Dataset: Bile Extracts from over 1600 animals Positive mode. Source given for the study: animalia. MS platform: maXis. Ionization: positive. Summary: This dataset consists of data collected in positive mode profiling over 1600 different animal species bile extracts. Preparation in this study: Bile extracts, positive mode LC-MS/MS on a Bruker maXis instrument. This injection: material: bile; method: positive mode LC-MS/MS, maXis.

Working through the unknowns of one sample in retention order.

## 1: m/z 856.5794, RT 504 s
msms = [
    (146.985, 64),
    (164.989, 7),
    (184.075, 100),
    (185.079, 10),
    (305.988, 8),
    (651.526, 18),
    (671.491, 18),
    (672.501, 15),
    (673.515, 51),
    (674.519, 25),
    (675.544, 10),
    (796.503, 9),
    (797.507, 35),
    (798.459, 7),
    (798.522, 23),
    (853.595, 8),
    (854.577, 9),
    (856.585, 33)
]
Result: Losses from the precursor: C3H9N to 797.507. Composition C48H84NNaO8P+; not identified further. This scan alone may not settle the call.

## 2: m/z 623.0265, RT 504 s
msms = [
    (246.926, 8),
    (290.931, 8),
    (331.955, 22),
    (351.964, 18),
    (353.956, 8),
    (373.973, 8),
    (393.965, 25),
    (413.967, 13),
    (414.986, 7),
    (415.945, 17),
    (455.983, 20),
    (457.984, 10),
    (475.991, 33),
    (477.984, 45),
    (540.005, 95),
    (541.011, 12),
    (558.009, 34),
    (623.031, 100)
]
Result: Reads as inorganic or metal-containing ion. This scan alone may not settle the call.

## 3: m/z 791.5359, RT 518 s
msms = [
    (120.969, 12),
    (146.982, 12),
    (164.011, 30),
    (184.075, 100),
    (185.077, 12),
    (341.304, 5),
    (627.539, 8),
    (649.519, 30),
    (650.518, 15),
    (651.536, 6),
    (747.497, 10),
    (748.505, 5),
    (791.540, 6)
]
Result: Losses from the precursor: C2H8NO4P to 650.518. Ion formula probably C45H77NO8P+. What was isolated is the M+1 isotope of that ion.

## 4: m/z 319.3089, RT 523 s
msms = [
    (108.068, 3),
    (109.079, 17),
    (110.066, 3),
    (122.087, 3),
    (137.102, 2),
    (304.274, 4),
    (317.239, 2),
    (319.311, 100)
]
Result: Ion formula probably C21H39N2+.

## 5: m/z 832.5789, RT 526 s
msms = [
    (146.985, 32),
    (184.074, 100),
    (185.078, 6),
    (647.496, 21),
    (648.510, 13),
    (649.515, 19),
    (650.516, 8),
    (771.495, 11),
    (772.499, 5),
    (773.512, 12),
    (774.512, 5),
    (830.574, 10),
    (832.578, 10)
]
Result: Losses from the precursor: C3H9N to 773.512. C48H83NO8P+; most likely C48H82NO8P as [M+H]+. No structure assigned. Likely class: Glycerophospholipids. This scan alone may not settle the call.

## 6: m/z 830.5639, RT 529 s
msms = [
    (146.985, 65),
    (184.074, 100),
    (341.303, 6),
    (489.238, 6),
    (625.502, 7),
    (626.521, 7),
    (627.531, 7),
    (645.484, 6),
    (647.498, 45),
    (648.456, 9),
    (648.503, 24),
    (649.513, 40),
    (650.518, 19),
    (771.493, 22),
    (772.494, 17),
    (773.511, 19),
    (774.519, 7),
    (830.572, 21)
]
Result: Losses from the precursor: C3H9N to 771.493. Composition C46H82NNaO8P+; not identified further. Likely class: Glycerophospholipids. This scan alone may not settle the call.

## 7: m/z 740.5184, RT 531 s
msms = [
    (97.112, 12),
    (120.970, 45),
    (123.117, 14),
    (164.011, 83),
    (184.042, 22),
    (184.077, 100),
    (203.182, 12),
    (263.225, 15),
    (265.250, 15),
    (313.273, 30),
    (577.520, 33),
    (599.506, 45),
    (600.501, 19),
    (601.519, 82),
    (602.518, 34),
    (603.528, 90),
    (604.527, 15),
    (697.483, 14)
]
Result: Losses from the precursor: C2H8NO4P to 599.506. Ion formula probably C41H75NO8P+. Likely class: Glycerophospholipids.

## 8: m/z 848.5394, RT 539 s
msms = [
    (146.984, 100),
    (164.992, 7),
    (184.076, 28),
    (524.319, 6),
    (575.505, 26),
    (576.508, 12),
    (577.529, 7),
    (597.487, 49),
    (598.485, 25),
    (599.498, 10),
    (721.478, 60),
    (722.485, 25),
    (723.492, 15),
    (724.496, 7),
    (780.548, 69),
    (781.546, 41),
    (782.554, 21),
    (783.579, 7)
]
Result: Ion formula probably C45H80NNaO10P+. Another ion of the same compound would help confirm this.

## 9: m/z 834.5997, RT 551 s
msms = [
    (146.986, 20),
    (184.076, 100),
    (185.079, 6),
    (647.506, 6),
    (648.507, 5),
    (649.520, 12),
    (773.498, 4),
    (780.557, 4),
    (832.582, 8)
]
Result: C48H85NO8P+; most likely C48H84NO8P as [M+H]+. No structure assigned. Likely class: Glycerophospholipids.

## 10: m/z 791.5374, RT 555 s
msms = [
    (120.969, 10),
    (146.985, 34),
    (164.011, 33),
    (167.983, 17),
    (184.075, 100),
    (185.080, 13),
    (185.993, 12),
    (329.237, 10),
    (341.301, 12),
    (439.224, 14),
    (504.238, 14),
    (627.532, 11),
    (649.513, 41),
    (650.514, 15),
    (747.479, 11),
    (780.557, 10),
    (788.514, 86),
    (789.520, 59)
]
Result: Ion formula probably C45H77NO8P+. What was isolated is the M+1 isotope of that ion.

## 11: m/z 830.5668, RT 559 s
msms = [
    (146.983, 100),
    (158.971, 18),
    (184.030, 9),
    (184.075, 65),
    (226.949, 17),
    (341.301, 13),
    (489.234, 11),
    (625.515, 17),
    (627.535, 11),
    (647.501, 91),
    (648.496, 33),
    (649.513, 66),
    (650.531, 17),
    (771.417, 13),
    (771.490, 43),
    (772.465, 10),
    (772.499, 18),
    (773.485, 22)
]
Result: A weak lead: PC O-38:6;O, C46H82NO8P, [M+Na]+.

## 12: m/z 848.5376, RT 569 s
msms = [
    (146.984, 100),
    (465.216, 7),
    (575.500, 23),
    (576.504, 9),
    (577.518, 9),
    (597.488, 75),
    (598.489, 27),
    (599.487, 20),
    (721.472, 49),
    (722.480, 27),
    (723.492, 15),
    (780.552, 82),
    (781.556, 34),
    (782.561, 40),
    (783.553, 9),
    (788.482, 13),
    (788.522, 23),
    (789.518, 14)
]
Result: Losses from the precursor: C2H4O2 to 788.522. Ion formula probably C45H80NNaO10P+. Another ion of the same compound would help confirm this.

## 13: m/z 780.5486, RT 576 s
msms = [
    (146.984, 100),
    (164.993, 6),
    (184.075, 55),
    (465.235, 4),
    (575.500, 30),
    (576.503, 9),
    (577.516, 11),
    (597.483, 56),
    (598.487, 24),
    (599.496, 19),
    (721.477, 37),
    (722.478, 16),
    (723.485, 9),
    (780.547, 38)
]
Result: Losses from the precursor: C3H9N to 721.477. C42H80NNaO8P+; most likely C42H80NO8P as [M+Na]+. No structure assigned. Likely class: Glycerophospholipids.

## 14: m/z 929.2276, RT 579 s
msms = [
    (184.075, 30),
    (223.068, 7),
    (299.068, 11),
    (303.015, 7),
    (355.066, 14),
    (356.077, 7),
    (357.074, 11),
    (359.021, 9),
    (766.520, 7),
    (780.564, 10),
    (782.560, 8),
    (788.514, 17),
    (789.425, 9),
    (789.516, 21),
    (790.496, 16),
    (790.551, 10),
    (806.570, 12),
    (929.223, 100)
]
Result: Reads as siloxane background ion. This scan alone may not settle the call.

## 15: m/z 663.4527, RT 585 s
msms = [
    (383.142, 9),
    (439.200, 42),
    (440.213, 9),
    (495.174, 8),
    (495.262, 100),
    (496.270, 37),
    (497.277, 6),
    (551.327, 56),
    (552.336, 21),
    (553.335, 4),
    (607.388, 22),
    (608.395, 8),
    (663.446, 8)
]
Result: Composition C42H64O4P+; not identified further. This scan alone may not settle the call.

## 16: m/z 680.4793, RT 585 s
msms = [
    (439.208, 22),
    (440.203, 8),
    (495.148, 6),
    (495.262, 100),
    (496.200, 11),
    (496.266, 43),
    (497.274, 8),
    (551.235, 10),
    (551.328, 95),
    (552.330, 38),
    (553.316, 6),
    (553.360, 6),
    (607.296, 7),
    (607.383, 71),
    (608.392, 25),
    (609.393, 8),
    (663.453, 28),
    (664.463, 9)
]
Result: Losses from the precursor: NH3 to 663.453. Ion formula probably C42H67NO4P+. Likely class: Organic phosphoric acids and derivatives.

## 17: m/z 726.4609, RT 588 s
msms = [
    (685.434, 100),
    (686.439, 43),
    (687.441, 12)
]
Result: Tentative formulas, best first: C35H68NO14+ (90% of fragment height). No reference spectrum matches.

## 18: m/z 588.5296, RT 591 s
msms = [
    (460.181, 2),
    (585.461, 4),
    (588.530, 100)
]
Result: Composition C36H71NNaO3+; not identified further. Another ion of the same compound would help confirm this.

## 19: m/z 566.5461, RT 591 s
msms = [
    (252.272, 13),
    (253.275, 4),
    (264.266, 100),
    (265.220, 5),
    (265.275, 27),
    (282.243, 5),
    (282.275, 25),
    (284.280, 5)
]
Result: Composition C36H72NO3+; not identified further. This scan alone may not settle the call.

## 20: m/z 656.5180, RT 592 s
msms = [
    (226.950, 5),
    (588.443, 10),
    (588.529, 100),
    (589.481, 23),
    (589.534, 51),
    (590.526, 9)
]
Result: Reads as inorganic or metal-containing ion.

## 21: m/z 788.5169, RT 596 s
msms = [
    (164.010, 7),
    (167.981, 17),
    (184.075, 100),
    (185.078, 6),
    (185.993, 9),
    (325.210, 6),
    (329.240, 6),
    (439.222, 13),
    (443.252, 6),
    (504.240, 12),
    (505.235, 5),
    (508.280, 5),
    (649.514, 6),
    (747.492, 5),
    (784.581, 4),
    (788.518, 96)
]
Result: Ion formula probably C45H75NO8P+. This scan alone may not settle the call.

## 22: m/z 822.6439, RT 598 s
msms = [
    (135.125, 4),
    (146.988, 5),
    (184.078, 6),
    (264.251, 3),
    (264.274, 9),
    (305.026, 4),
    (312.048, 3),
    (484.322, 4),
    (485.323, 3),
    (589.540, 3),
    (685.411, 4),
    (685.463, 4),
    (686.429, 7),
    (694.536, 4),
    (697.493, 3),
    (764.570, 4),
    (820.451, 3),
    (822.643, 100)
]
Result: Ion formula probably C46H89NNaO9+. This scan alone may not settle the call.

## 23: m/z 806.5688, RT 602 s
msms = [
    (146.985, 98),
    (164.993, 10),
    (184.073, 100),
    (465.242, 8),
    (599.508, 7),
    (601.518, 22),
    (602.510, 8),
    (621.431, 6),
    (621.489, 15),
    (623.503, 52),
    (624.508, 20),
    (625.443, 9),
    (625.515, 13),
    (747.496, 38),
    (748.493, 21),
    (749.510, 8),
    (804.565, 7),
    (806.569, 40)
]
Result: Losses from the precursor: C3H9N to 747.496. C46H81NO8P+; most likely C46H80NO8P as [M+H]+. No structure assigned.

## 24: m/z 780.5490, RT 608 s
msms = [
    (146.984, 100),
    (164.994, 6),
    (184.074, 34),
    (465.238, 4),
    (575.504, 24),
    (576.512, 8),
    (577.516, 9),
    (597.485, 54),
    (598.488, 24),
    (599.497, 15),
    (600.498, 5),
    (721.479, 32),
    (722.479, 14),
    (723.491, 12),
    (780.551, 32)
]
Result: Losses from the precursor: C3H9N to 721.479. Main product ions: 721.479 C39H71NaO8P+, 146.984 C4H4O4P+. C42H80NNaO8P+; most likely C42H80NO8P as [M+Na]+. No structure assigned. Likely class: Glycerophospholipids.

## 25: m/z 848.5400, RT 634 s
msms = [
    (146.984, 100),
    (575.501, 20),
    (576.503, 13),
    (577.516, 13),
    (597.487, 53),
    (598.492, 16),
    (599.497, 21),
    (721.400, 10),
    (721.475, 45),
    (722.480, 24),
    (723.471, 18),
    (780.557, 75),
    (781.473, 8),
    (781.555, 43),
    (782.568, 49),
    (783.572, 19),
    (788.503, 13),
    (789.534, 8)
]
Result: Ion formula probably C45H80NNaO10P+. Another ion of the same compound would help confirm this.
